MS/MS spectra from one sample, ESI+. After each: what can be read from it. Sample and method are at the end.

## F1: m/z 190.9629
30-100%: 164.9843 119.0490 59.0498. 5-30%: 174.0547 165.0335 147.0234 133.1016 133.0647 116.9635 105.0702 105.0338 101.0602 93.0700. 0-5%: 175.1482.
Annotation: No annotation. Retention time: 7.3 min.

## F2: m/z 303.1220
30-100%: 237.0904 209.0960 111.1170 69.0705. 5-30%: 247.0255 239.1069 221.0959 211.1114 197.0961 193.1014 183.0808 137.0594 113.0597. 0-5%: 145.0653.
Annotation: Ion formula probably C17H19O5+. Retention time: 7.5 min.
Annotated peaks: 239.1069: C16H15O2+ (CH2O2 + H2O lost); 237.0904: C16H13O2+ (CH6O3 lost); 221.0959: C16H13O+ (CH6O4 lost); 211.1114: C15H15O+ (C2H4O4 lost); 209.0960: C15H13O+ (C2H6O4 lost); 197.0961: C14H13O+; 193.1014: C15H13+; 183.0808: C13H11O+; 145.0653: C10H9O+; 137.0594: C8H9O2+; 113.0597: C6H9O2+; 69.0705: C5H9+

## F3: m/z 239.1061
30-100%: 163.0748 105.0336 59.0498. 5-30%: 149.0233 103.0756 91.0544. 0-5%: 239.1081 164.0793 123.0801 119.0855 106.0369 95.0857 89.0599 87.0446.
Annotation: Ion formula probably C16H15O2+. Retention time: 7.6 min.
Annotated peaks: 239.1081: C16H15O2+ precursor; 163.0748: C10H11O2+ (C6H4 lost); 105.0336: C7H5O+; 91.0544: C7H7+; 59.0498: C3H7O+

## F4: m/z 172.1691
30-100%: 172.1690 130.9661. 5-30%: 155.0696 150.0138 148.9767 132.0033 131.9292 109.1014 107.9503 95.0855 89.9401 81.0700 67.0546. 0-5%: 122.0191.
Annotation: Ion formula probably C10H22NO+. Retention time: 7.8 min.

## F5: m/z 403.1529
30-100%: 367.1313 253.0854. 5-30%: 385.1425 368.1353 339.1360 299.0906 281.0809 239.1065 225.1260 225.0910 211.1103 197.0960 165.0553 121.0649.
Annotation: Ion C25H23O5+, likely [M+H]+ of C25H22O5; structure open. Retention time: 7.8 min.
Annotated peaks: 385.1425: C25H21O4+ (H2O lost); 367.1313: C25H19O3+ (2 H2O lost); 339.1360: C24H19O2+ (CH2O2 + H2O lost); 299.0906: C17H15O5+; 281.0809: C17H13O4+; 253.0854: C16H13O3+; 239.1065: C16H15O2+; 225.0910: C15H13O2+; 197.0960: C14H13O+; 165.0553: C9H9O3+; 121.0649: C8H9O+

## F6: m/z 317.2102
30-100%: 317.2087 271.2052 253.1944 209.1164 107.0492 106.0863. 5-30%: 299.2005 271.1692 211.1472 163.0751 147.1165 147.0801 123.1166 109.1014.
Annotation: Neutral losses: H2O to 299.2005, CH2O2 to 271.2052, C2H6O to 271.1692, CH2O2 + H2O to 253.1944. Low-mass fragments fit 147.1165 C11H15+, 123.1166 C9H15+, 109.1014 C8H13+, 107.0492 C7H7O+, 106.0863 C4H12NO2+. Retention time: 8.2 min.

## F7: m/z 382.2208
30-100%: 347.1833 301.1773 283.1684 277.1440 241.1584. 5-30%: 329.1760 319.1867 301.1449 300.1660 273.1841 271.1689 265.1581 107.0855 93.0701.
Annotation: Ion C20H32NO6+, likely [M+NH4]+ of C20H28O6; structure open. Retention time: 8.2 min.
Annotated peaks: 347.1833: C20H27O5+ (H2O + NH3 lost); 329.1760: C20H25O4+ (2 H2O + NH3 lost); 283.1684: C19H23O2+ (CH9NO4 lost); 277.1440: C16H21O4+; 273.1841: C18H25O2+; 271.1689: C18H23O2+; 265.1581: C19H21O+; 241.1584: C17H21O+; 107.0855: C8H11+; 93.0701: C7H9+

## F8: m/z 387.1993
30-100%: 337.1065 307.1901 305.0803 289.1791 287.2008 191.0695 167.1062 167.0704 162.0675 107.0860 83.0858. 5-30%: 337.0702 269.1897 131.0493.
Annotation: Ion C19H31O8+, likely [M+H]+ of C19H30O8; structure open. This scan alone may not settle the call. Retention time: 8.3 min.
Annotated peaks: 307.1901: C18H27O4+ (CH4O4 lost); 289.1791: C18H25O3+ (CH6O5 lost); 191.0695: C11H11O3+; 167.1062: C10H15O2+; 167.0704: C9H11O3+; 162.0675: C10H10O2+•; 131.0493: C9H7O+; 107.0860: C8H11+; 83.0858: C6H11+

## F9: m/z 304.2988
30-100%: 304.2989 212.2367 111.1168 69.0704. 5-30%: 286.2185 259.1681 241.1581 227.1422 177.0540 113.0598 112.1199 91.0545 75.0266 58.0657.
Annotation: Likely Benzododecinium, CCCCCCCCCCCC[N+](C)(C)Cc1ccccc1 or a close isomer (C21H38N, [M]+). Retention time: 8.3 min.
Annotated peaks: 304.2989: C21H38N+ precursor; 212.2367: C14H30N+ (C7H8 lost); 111.1168: C8H15+; 91.0545: C7H7+; 69.0704: C5H9+; 58.0657: C3H8N+
Structure candidates for C21H38N [M]+, most likely first: Benzododecinium, CCCCCCCCCCCC[N+](C)(C)Cc1ccccc1, p=0.89; other, p=0.11

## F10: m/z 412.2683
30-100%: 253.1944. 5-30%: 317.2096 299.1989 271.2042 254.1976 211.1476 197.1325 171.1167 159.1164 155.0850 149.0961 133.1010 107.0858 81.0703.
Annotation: Ion C22H38NO6+, likely [M+NH4]+ of C22H34O6; structure open. Retention time: 8.5 min.
Annotated peaks: 317.2096: C20H29O3+ (C2H9NO3 lost); 299.1989: C20H27O2+; 271.2042: C19H27O+; 253.1944: C19H25+; 211.1476: C16H19+; 197.1325: C15H17+; 171.1167: C13H15+; 159.1164: C12H15+; 155.0850: C12H11+; 149.0961: C10H13O+; 133.1010: C10H13+; 107.0858: C8H11+; 81.0703: C6H9+

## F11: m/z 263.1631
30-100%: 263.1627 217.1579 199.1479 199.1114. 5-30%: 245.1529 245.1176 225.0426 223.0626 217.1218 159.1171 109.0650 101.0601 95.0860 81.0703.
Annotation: The ion is C16H23O3+. Retention time: 8.7 min.
Annotated peaks: 263.1627: C16H23O3+ precursor; 245.1529: C16H21O2+ (H2O lost); 217.1579: C15H21O+ (CH2O2 lost); 217.1218: C14H17O2+ (C2H6O lost); 199.1479: C15H19+ (CH2O2 + H2O lost); 199.1114: C14H15O+ (C2H8O2 lost); 159.1171: C12H15+; 109.0650: C7H9O+; 101.0601: C5H9O2+; 95.0860: C7H11+; 81.0703: C6H9+
Structure candidates, most likely first: CC1CCCC=CC2CC(O)CC2C(O)C=CC(=O)O1 as [M+H-H2O]+, p=0.30; C=C1C(=O)OC2(C)C3=C(C)CCCC3(C)CCC12O as [M+H]+, p=0.04; other, p=0.66

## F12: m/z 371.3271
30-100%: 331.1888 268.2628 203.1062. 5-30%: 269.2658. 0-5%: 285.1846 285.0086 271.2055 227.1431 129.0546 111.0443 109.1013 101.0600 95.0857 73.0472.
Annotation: Ion formula probably C21H43N2O3+. This scan alone may not settle the call. Retention time: 8.7 min.

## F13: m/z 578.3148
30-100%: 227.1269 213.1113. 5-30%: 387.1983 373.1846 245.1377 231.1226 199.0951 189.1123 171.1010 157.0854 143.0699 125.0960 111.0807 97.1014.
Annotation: Ion formula probably C27H48NO12+. Retention time: 8.7 min.
Annotated peaks: 373.1846: C18H29O8+; 245.1377: C12H21O5+; 231.1226: C11H19O5+; 227.1269: C12H19O4+; 213.1113: C11H17O4+; 189.1123: C9H17O4+; 171.1010: C9H15O3+; 157.0854: C8H13O3+; 143.0699: C7H11O3+; 125.0960: C8H13O+; 111.0807: C7H11O+; 97.1014: C7H13+

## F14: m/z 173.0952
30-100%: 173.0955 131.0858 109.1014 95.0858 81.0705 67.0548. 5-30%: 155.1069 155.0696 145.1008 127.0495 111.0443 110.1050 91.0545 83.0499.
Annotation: The ion is C12H13O+. Retention time: 8.7 min.

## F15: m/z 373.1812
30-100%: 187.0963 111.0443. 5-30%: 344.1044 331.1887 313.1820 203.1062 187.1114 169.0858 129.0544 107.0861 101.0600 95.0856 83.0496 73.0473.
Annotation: Possibly a dimer of the ion at 187.0963. Low-mass fragments fit 111.0443 C6H7O2+, 107.0861 C8H11+, 101.0600 C5H9O2+, 95.0856 C7H11+, 83.0496 C5H7O+. Retention time: 8.9 min.

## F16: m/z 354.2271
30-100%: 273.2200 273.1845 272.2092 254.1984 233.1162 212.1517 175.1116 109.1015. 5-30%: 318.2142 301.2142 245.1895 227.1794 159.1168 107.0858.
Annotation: Ion formula probably C19H32NO5+. Retention time: 8.9 min.
Annotated peaks: 273.1845: C18H25O2+ (CH7NO3 lost); 245.1895: C17H25O+; 227.1794: C17H23+; 175.1116: C12H15O+; 159.1168: C12H15+; 109.1015: C8H13+; 107.0858: C8H11+

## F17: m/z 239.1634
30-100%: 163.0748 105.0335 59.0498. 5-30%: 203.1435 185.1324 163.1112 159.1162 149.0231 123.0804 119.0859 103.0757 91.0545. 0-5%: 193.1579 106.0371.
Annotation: Ion C14H23O3+, likely [M+H]+ of C14H22O3; structure open. Retention time: 8.9 min.
Annotated peaks: 203.1435: C14H19O+ (2 H2O lost); 193.1579: C13H21O+ (CH2O2 lost); 185.1324: C14H17+ (3 H2O lost); 163.1112: C11H15O+ (C3H8O2 lost); 159.1162: C12H15+ (C2H8O3 lost); 123.0804: C8H11O+; 119.0859: C9H11+; 105.0335: C7H5O+; 103.0757: C5H11O2+; 91.0545: C7H7+; 59.0498: C3H7O+

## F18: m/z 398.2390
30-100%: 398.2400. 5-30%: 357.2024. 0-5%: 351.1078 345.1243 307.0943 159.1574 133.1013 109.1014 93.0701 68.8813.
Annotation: Ion C21H33N3NaO3+, likely [M+Na]+ of C21H33N3O3; structure open. Another ion of the same compound would help confirm this. Retention time: 9.0 min.
Annotated peaks: 398.2400: C21H33N3NaO3+ precursor; 357.2024: C18H28N3NaO3+•; 133.1013: C10H13+; 109.1014: C8H13+; 93.0701: C7H9+

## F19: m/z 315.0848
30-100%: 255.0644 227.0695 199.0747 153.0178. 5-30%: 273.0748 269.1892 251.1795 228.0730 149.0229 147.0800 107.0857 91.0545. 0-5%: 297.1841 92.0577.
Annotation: [M+H]+ of C17H14O6, probably CC(=O)OC1C(=O)c2c(O)cc(O)cc2OC1c1ccccc1. Class: Flavonoids. Retention time: 9.1 min.
Annotated peaks: 273.0748: C15H13O5+ (C2H2O lost); 255.0644: C15H11O4+ (*C1C(=O)c2c(O)cc(O)cc2OC1c1ccccc1); 227.0695: C14H11O3+ (C3H4O3 lost); 199.0747: C13H11O2+; 153.0178: C7H5O4+; 149.0229: C8H5O3+; 147.0800: C10H11O+; 91.0545: C7H7+ benzyl/tropylium
Structure candidates for C17H14O6 [M+H]+, most likely first: CC(=O)OC1C(=O)c2c(O)cc(O)cc2OC1c1ccccc1, p=0.84; other, p=0.16

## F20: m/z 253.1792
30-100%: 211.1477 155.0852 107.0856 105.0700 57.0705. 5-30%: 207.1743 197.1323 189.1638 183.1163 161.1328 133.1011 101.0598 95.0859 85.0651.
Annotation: Ion C15H25O3+, likely [M+H]+ of C15H24O3; structure open. Retention time: 9.2 min.
Annotated peaks: 207.1743: C14H23O+ (CH2O2 lost); 189.1638: C14H21+ (CH2O2 + H2O lost); 183.1163: C14H15+ (CH10O3 lost); 161.1328: C12H17+ (C3H8O3 lost); 155.0852: C12H11+ (C3H14O3 lost); 133.1011: C10H13+; 107.0856: C8H11+; 105.0700: C8H9+; 101.0598: C5H9O2+; 95.0859: C7H11+; 85.0651: C5H9O+; 57.0705: C4H9+

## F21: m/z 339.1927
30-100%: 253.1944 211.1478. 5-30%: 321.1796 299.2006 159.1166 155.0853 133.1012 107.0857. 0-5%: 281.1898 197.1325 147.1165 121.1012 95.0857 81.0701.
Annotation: Ion formula probably C20H28NaO3+. Retention time: 9.3 min.
Annotated peaks: 299.2006: C20H27O2+ (HNaO lost); 281.1898: C20H25O+ (H3NaO2 lost); 253.1944: C19H25+ (CH3NaO3 lost); 211.1478: C16H19+; 159.1166: C12H15+; 155.0853: C12H11+; 133.1012: C10H13+; 107.0857: C8H11+
Structure candidates for C20H28O3 [M+Na]+, most likely first: CC(C)c1ccc2c(c1)C(O)CC1C(C)(C(=O)O)CCCC21C, p=0.11; other, p=0.89

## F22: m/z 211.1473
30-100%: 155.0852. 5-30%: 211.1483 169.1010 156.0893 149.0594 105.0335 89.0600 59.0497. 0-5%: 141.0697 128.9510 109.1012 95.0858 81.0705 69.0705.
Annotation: Ion formula probably C16H19+. Retention time: 9.3 min.
Annotated peaks: 211.1483: C16H19+ precursor; 169.1010: C13H13+ (C3H6 lost); 155.0852: C12H11+ (C4H8 lost)

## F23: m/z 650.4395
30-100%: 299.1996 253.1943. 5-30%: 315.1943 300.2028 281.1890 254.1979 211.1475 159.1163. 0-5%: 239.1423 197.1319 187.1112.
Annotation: Ion C40H60NO6+, likely [M+NH4]+ of C40H56O6; structure open. Retention time: 9.4 min.
Annotated peaks: 315.1943: C20H27O3+; 299.1996: C20H27O2+; 281.1890: C20H25O+; 253.1943: C19H25+; 211.1475: C16H19+; 187.1112: C13H15O+; 159.1163: C12H15+

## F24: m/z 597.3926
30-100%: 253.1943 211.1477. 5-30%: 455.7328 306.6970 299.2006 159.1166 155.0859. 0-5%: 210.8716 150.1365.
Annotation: Ion formula probably C40H53O4+. Retention time: 9.4 min.
Annotated peaks: 299.2006: C20H27O2+; 253.1943: C19H25+; 211.1477: C16H19+; 159.1166: C12H15+; 155.0859: C12H11+
Structure candidates for C20H26O2 [2M+H]+, most likely first: CC(C)c1ccc2c(c1)CC1OC(=O)C3(C)CCCC2(C)C13, p=0.13; CC(C)c1ccc2c(c1)CCC1C3(C)CCCC21C(=O)OC3 (in silico), p=0.05; other, p=0.82

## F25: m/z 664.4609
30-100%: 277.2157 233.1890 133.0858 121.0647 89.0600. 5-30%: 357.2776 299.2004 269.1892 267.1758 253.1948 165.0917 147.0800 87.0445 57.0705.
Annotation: Tentatively Oxtoxynol-10, CC(C)(C)CC(C)(C)c1ccc(OCCOCCOCCOCCOCCOCCOCCOCCOCCOCCO)cc1 (C34H62O11, [M+NH4]+). Retention time: 9.4 min.
Annotated peaks: 357.2776: C24H37O2+; 299.2004: C20H27O2+; 277.2157: C18H29O2+; 269.1892: C19H25O+; 253.1948: C19H25+; 233.1890: C16H25O+; 165.0917: C10H13O2+; 147.0800: C10H11O+; 133.0858: C6H13O3+; 121.0647: C8H9O+; 89.0600: C4H9O2+; 87.0445: C4H7O2+; 57.0705: C4H9+
Structure candidates for C34H62O11 [M+NH4]+, most likely first: Oxtoxynol-10, CC(C)(C)CC(C)(C)c1ccc(OCCOCCOCCOCCOCCOCCOCCOCCOCCOCCO)cc1, p=0.51; CCCCCCCCc1ccc(OCCOCCOCCOCCOCCOCCOCCOCCOCCOCCO)cc1, p=0.07; other, p=0.42

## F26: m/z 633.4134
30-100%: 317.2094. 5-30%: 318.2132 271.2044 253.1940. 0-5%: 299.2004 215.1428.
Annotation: Ion formula probably C40H57O6+. Retention time: 9.5 min.
Annotated peaks: 317.2094: C20H29O3+; 271.2044: C19H27O+; 253.1940: C19H25+

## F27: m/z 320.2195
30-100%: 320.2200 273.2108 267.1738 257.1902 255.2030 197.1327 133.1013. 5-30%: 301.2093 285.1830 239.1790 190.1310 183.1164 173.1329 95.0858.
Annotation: Neutral losses: H2O + NH3 to 285.1830. Low-mass fragments fit 95.0858 C7H11+. Retention time: 9.5 min.

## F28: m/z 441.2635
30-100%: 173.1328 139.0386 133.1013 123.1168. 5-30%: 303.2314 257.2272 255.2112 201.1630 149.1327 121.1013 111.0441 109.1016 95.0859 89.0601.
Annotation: Ion C27H37O5+, likely [M+H]+ of C27H36O5; structure open. Retention time: 9.6 min.
Annotated peaks: 303.2314: C20H31O2+; 257.2272: C19H29+; 255.2112: C19H27+; 201.1630: C15H21+; 173.1328: C13H17+; 149.1327: C11H17+; 139.0386: C7H7O3+; 133.1013: C10H13+; 123.1168: C9H15+; 121.1013: C9H13+; 111.0441: C6H7O2+; 109.1016: C8H13+; 95.0859: C7H11+

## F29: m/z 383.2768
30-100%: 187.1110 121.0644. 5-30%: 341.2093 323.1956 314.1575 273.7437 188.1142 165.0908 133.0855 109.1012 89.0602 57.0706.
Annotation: Tentatively Triton X-45(n=4), CC(C)(C)CC(C)(C)c1ccc(OCCOCCOCCOCCO)cc1 (C22H38O5, [M+H]+). This scan alone may not settle the call. Retention time: 9.6 min.
Annotated peaks: 187.1110: C13H15O+; 165.0908: C10H13O2+; 121.0644: C8H9O+; 109.1012: C8H13+; 57.0706: C4H9+
Structure candidates for C22H38O5 [M+H]+, most likely first: Triton X-45(n=4), CC(C)(C)CC(C)(C)c1ccc(OCCOCCOCCOCCO)cc1, p=0.62; other, p=0.38

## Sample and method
The study covers: Bacteria, Fungi
Mass spectrometer: Q Exactive Plus
Setting: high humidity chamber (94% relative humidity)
Material: building material coupon swab
Dataset: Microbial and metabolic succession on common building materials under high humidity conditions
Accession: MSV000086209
